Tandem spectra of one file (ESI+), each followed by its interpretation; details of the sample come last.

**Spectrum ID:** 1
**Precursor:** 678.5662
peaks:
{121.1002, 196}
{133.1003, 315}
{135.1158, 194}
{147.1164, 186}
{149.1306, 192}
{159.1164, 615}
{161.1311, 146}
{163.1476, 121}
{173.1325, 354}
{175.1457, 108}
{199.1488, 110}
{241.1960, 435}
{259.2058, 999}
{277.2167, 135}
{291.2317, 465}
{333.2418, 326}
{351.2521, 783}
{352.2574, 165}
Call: Ion formula probably C41H76NO6+. It comes off at 18.3 min.
Fragment ions: 135.1158 C10H15+; 147.1164 C11H15+; 159.1164 C12H15+; 161.1311 C12H17+; 163.1476 C12H19+; 173.1325 C13H17+; 259.2058 C18H27O+; 277.2167 C18H29O2+; 291.2317 C19H31O2+; 333.2418 C21H33O3+; 351.2521 C21H35O4+

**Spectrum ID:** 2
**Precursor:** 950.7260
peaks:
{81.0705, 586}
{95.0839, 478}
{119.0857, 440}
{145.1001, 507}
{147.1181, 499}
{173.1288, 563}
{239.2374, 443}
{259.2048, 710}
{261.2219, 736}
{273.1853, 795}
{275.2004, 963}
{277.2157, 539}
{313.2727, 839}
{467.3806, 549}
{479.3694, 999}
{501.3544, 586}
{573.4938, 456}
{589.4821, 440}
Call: Ion formula probably C55H100NO11+. This ion alone may not settle the call. It comes off at 18.3 min.
Fragment ions: 81.0705 C6H9+; 119.0857 C9H11+; 145.1001 C11H13+; 239.2374 C16H31O+; 259.2048 C18H27O+; 261.2219 C18H29O+; 273.1853 C18H25O2+; 275.2004 C18H27O2+; 277.2157 C18H29O2+; 313.2727 C19H37O3+; 501.3544 C31H49O5+; 589.4821 C37H65O5+

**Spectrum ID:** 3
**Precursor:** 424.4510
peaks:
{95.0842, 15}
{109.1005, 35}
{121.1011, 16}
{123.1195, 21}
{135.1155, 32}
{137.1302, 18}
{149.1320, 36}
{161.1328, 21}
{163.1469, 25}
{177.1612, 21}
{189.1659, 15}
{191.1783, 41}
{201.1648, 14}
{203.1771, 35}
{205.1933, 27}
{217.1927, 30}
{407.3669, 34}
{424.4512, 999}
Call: Low-mass fragments fit 161.1328 C12H17+, 149.1320 C11H17+, 109.1005 C8H13+. It comes off at 18.4 min.

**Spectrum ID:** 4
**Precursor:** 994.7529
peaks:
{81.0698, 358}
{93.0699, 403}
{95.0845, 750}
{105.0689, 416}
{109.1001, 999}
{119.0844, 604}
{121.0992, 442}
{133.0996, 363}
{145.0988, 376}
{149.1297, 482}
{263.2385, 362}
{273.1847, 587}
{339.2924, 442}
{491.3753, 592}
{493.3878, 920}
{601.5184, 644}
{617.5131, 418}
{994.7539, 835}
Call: Ion formula probably C57H104NO12+. It comes off at 18.4 min.
Fragment ions: 81.0698 C6H9+; 93.0699 C7H9+; 95.0845 C7H11+; 105.0689 C8H9+; 109.1001 C8H13+; 119.0844 C9H11+; 273.1847 C18H25O2+; 339.2924 C24H37N+•; 491.3753 C33H49NO2+•; 493.3878 C30H53O5+; 601.5184 C39H69O4+; 617.5131 C39H69O5+; 994.7539 C57H104NO12+ (precursor)

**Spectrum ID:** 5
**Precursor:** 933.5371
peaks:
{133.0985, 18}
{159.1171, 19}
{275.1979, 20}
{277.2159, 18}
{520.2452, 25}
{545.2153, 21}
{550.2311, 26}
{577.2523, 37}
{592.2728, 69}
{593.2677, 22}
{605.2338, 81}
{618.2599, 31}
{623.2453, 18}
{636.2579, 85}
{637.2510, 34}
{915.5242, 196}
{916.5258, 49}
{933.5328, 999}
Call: Precursor loses H2O to 915.5242. Low-mass fragments fit 159.1171 C12H15+. It comes off at 18.5 min.

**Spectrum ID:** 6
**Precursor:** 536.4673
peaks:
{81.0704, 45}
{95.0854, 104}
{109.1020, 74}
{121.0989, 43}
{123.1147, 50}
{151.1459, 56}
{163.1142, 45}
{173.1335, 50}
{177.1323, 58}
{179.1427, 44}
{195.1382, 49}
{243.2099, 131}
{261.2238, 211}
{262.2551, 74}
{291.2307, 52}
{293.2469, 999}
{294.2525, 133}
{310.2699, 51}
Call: Ion formula probably C33H62NO4+. It comes off at 18.5 min.
Ranked candidates for C33H58O4 [M+NH4]+: 3-alahpda [dmed-fahfa], CCC=CCC=CCC=CCCCCCCCC(=O)OC(CCCCCCCCCCCC)CC(=O)O (0.05); CCC=CCC=CCC=CCCCCCCCC(=O)OC(CCCCCCCC)CCCCCC(=O)O (0.04); CCC=CCC=CCC=CCCCCCCCC(=O)OC(CCCC)CCCCCCCCCC(=O)O (0.03); not listed (0.88)
Fragment ions: 81.0704 C6H9+; 95.0854 C7H11+; 179.1427 C12H19O+; 195.1382 C12H19O2+; 243.2099 C18H27+; 291.2307 C19H31O2+; 293.2469 C19H33O2+

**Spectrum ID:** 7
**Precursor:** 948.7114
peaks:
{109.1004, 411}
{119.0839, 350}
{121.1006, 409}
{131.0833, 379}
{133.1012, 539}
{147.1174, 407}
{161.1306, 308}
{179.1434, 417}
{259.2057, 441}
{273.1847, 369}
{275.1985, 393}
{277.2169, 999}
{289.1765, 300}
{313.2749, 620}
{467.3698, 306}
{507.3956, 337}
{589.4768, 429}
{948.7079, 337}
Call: Low-mass fragments fit 109.1004 C8H13+. It comes off at 18.5 min.

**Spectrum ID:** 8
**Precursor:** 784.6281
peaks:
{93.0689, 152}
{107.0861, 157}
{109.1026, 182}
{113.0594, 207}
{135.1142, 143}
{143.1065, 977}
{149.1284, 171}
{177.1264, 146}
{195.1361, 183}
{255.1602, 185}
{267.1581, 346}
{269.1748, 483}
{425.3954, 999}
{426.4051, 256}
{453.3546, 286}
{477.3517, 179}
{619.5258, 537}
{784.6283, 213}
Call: Low-mass fragments fit 149.1284 C6H17N2O2+, 143.1065 C8H15O2+, 113.0594 C6H9O2+, 107.0861 C8H11+, 93.0689 C7H9+. It comes off at 18.5 min.

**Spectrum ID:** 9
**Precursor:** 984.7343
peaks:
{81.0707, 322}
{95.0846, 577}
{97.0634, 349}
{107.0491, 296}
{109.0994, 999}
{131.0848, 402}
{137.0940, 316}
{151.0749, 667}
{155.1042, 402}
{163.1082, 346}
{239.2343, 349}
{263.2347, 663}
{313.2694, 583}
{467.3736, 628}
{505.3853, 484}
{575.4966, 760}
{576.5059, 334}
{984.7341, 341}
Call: Low-mass fragments fit 131.0848 C10H11+, 107.0491 C7H7O+, 95.0846 C7H11+. It comes off at 18.5 min.

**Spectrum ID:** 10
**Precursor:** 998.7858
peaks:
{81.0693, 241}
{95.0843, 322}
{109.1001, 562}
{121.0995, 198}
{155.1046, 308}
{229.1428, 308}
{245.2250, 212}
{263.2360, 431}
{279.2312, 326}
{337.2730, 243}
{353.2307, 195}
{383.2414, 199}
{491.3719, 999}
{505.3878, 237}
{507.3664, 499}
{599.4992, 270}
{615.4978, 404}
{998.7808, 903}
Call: Low-mass fragments fit 81.0693 C6H9+. It comes off at 18.5 min.

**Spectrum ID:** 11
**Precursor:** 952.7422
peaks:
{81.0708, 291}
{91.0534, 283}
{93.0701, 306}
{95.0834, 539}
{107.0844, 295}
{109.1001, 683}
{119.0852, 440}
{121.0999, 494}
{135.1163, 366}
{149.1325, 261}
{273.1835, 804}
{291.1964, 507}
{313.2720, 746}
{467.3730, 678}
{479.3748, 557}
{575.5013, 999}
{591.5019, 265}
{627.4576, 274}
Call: Low-mass fragments fit 149.1325 C11H17+, 135.1163 C10H15+, 119.0852 C9H11+, 93.0701 C7H9+, 91.0534 C7H7+. It comes off at 18.5 min.

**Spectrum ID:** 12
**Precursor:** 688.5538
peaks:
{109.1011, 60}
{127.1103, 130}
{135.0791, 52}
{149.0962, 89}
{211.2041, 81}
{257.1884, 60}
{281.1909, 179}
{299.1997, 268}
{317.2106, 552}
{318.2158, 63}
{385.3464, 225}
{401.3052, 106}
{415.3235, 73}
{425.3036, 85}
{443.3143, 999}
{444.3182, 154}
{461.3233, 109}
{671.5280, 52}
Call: Low-mass fragments fit 149.0962 C10H13O+, 109.1011 C8H13+. It comes off at 18.6 min.

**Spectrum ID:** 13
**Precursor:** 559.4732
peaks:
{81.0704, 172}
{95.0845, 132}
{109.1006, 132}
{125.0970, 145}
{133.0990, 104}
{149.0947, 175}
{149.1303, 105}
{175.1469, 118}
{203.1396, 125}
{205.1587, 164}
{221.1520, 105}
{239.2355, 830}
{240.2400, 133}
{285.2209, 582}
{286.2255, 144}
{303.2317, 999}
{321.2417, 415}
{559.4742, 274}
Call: Ion formula probably C36H63O4+. It comes off at 18.6 min.
Fragment ions: 81.0704 C6H9+; 95.0845 C7H11+; 109.1006 C8H13+; 175.1469 C13H19+; 205.1587 C14H21O+; 239.2355 C16H31O+; 285.2209 C20H29O+; 303.2317 C20H31O2+; 321.2417 C20H33O3+; 559.4742 C36H63O4+ (precursor)

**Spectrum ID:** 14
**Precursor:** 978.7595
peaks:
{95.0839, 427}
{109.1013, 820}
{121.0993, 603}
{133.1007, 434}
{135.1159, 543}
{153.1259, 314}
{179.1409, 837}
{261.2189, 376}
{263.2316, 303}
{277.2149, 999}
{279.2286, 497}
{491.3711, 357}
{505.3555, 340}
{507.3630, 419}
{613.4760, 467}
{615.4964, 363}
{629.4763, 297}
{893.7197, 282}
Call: Low-mass fragments fit 135.1159 C10H15+, 109.1013 C8H13+. It comes off at 18.6 min.

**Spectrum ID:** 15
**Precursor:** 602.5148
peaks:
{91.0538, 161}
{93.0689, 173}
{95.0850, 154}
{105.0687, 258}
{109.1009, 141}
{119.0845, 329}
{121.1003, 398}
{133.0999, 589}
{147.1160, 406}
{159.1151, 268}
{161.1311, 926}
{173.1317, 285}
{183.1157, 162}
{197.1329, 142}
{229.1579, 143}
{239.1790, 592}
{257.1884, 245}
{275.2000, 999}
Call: [M+NH4]+ of C38H64O4; a weak lead is CCC=CCC=CCC=CCC=CCC=CCCCC(=O)OC(CCCCCCCCC)CCCCCCCC(=O)O or something close to it. Likely class: Fatty Acyls. It comes off at 18.6 min.
Fragment ions: 91.0538 C7H7+; 93.0689 C7H9+; 95.0850 C7H11+; 105.0687 C8H9+; 109.1009 C8H13+; 119.0845 C9H11+; 147.1160 C11H15+; 161.1311 C12H17+; 173.1317 C13H17+; 183.1157 C14H15+; 197.1329 C15H17+; 229.1579 C16H21O+; 239.1790 C18H23+; 257.1884 C18H25O+; 275.2000 C18H27O2+

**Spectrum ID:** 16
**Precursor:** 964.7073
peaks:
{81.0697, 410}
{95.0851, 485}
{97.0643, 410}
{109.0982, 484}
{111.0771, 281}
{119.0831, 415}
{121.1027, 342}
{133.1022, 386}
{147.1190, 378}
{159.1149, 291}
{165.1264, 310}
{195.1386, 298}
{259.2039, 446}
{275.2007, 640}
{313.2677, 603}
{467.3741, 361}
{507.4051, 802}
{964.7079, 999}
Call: Low-mass fragments fit 95.0851 C7H11+, 81.0697 C6H9+. It comes off at 18.6 min.

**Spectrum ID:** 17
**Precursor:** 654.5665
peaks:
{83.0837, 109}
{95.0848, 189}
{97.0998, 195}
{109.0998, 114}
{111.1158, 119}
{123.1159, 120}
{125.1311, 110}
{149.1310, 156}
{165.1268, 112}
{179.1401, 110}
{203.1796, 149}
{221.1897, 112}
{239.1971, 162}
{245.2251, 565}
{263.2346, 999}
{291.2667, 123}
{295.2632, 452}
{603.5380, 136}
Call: Ion formula probably C39H76NO6+. It comes off at 18.6 min.

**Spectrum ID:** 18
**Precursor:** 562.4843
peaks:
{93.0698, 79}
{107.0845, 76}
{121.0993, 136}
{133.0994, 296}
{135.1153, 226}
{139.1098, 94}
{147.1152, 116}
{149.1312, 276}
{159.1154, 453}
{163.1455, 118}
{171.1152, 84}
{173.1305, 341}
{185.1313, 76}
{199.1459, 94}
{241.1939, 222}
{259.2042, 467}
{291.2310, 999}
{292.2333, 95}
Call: Low-mass fragments fit 107.0845 C8H11+, 93.0698 C7H9+. It comes off at 18.7 min.

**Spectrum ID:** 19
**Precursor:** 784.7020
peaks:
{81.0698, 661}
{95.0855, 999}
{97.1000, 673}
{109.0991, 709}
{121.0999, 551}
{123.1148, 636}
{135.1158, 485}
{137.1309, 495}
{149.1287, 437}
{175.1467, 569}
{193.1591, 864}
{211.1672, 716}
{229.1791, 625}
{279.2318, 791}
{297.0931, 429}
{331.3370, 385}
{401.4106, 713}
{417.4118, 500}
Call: Low-mass fragments fit 135.1158 C10H15+, 95.0855 C7H11+, 81.0698 C6H9+. It comes off at 18.7 min.

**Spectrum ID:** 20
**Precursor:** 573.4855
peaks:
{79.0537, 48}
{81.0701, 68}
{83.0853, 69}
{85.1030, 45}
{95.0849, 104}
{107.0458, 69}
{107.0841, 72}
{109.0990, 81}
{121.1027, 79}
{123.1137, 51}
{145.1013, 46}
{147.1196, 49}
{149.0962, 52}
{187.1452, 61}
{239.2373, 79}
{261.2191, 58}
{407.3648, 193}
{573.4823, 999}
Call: Low-mass fragments fit 149.0962 C10H13O+, 145.1013 C11H13+, 95.0849 C7H11+, 83.0853 C6H11+, 81.0701 C6H9+, 79.0537 C6H7+. It comes off at 18.8 min.

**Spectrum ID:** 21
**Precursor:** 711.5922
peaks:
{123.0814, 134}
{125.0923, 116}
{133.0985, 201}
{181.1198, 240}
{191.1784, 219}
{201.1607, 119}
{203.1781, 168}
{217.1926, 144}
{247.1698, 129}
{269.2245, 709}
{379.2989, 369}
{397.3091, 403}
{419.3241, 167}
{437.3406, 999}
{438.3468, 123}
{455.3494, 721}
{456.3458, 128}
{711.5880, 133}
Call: Ion formula probably C46H79O5+. It comes off at 18.8 min.
Fragment ions: 191.1784 C14H23+; 203.1781 C15H23+; 247.1698 C16H23O2+; 269.2245 C20H29+; 379.2989 C27H39O+; 397.3091 C27H41O2+; 437.3406 C30H45O2+; 455.3494 C30H47O3+; 711.5880 C46H79O5+ (precursor)

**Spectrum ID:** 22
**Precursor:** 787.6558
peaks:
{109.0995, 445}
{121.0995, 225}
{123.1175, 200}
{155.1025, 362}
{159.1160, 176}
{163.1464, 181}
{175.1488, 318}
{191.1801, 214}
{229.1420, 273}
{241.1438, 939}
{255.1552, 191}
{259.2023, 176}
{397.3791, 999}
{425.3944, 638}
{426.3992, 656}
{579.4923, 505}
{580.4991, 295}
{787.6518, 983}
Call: Ion formula probably C48H87N2O6+. This ion alone may not settle the call. It comes off at 18.8 min.

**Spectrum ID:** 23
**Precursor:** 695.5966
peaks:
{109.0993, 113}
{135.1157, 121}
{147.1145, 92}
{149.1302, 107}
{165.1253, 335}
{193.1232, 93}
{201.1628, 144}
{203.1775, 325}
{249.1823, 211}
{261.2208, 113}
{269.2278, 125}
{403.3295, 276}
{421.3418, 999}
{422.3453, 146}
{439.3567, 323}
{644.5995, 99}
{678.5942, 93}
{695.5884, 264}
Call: Ion formula probably C46H79O4+. Some main peaks are unassigned, so the spectrum may be mixed. It comes off at 18.8 min.

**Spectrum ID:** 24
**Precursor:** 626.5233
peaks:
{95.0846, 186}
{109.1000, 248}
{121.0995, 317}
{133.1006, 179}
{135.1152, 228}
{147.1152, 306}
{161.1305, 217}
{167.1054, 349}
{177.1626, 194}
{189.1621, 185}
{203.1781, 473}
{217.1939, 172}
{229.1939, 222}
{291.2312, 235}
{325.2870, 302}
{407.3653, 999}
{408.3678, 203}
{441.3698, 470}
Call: Ion formula probably C33H72NO9+. The call may need more than this one scan. It comes off at 18.9 min.

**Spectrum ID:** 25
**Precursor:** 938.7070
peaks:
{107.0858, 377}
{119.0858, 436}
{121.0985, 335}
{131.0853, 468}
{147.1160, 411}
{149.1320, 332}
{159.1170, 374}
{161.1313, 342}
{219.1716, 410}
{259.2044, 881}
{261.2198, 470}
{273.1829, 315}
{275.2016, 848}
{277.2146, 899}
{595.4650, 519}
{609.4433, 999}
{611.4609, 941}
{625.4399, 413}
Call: The ion is C57H96NO9+. Likely class: Glycerolipids. It comes off at 18.9 min.
Fragment ions: 107.0858 C8H11+; 119.0858 C9H11+; 131.0853 C10H11+; 147.1160 C11H15+; 149.1320 C11H17+; 159.1170 C12H15+; 161.1313 C12H17+; 259.2044 C18H27O+; 261.2198 C18H29O+; 277.2146 C18H29O2+

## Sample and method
Organism: Euphorbia segetalis
Instrument: Maxis II q-TOF
Preparation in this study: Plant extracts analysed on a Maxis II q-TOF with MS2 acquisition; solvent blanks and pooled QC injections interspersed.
Title: Various plant parts
MassIVE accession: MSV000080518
